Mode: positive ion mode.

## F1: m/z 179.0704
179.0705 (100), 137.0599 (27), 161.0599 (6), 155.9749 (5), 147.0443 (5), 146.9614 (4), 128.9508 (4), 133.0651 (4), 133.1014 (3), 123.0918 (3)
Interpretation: Likely formula C10H10O3 ([M+H]+, ion C10H11O3+). Observed at 273 s.
Peaks: 179.0705 = C10H11O3+ precursor; 161.0599 = C10H9O2+ (H2O lost); 147.0443 = C9H7O2+ (CH4O lost); 137.0599 = C8H9O2+ (C2H2O lost); 133.0651 = C9H9O+ (CH2O2 lost)

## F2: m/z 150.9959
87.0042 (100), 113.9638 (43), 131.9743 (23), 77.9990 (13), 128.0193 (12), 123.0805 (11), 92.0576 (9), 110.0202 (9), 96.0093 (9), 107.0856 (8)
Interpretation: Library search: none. No confident formula. Observed at 258 s.

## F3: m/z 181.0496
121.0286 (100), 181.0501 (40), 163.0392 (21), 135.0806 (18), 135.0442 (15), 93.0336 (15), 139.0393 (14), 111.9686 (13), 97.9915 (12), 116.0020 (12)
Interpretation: Likely formula C9H8O4 ([M+H]+, ion C9H9O4+). Observed at 220 s.
Peaks: 181.0501 = C9H9O4+ precursor; 163.0392 = C9H7O3+ (H2O lost); 139.0393 = C7H7O3+ (C2H2O lost); 135.0442 = C8H7O2+ (CH2O2 lost); 121.0286 = C7H5O2+ (C2H4O2 lost); 93.0336 = C6H5O+ (C3H4O3 lost)

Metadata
Source given for the study: environmental samples
MS platform: Q Exactive
Material: aerosol filter extract
Dataset: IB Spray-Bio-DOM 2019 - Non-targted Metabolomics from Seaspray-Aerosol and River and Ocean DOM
